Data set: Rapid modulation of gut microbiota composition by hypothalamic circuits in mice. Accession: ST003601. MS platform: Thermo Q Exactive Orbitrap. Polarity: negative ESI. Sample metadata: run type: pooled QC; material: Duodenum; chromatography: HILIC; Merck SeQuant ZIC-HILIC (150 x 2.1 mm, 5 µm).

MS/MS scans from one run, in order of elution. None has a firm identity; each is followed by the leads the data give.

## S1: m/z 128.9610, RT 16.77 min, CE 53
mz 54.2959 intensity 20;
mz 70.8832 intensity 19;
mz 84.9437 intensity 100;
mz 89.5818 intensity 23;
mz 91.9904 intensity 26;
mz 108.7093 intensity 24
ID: Reads as inorganic or metal-containing ion. A better scan would help confirm this. (p = 0.78) The spectrum may be mixed.

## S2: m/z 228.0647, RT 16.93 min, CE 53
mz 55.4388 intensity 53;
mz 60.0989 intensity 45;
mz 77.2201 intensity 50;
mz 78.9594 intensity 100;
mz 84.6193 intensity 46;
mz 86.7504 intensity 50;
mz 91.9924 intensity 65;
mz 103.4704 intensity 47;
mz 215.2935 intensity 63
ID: Best ion formula, uncertain: C6H15NO6P-. Much of the strong signal is not assigned to this ion.

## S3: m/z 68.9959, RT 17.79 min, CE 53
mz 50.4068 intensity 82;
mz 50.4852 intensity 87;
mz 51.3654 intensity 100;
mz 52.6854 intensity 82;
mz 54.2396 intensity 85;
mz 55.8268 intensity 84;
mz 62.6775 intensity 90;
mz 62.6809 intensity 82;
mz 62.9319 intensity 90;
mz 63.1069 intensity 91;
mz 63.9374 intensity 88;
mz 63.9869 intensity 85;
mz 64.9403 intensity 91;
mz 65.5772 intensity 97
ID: Reads as inorganic or metal-containing ion. (p = 0.65)

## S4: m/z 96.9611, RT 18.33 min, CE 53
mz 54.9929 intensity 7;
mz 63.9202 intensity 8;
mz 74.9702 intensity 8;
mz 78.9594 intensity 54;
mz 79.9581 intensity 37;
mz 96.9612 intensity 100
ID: Reads as inorganic or metal-containing ion. (p = 0.65)

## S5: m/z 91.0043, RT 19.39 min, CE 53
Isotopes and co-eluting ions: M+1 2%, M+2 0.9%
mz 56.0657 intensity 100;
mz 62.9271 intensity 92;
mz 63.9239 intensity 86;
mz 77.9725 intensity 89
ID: Reads as inorganic or metal-containing ion. (p = 0.65)

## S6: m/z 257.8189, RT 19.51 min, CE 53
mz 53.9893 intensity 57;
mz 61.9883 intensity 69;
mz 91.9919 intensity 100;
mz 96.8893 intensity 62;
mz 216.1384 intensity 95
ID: Reads as inorganic or metal-containing ion. A better scan would help confirm this. (p = 0.78)

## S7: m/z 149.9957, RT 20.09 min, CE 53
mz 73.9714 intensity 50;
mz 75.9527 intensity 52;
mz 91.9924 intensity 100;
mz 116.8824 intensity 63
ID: Reads as inorganic or metal-containing ion. (p = 0.65)

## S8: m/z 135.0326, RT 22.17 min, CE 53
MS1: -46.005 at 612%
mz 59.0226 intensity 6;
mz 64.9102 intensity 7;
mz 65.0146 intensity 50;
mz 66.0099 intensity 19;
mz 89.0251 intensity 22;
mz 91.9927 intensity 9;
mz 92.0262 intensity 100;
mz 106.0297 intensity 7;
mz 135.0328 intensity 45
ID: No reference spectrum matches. No formula scored well. Neutral losses: HNCO to 92.0262. Low-mass fragments fit 106.0297 C6H4NO-.

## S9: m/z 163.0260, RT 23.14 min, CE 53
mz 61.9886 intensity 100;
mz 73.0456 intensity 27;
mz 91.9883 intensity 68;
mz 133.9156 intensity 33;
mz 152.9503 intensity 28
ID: Best ion formula, uncertain: C6H3N4O2-. The spectrum may be mixed.

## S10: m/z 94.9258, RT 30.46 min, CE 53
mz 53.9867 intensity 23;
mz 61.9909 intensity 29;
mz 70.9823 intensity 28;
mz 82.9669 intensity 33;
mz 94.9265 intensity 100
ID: Reads as inorganic or metal-containing ion. (p = 0.65)
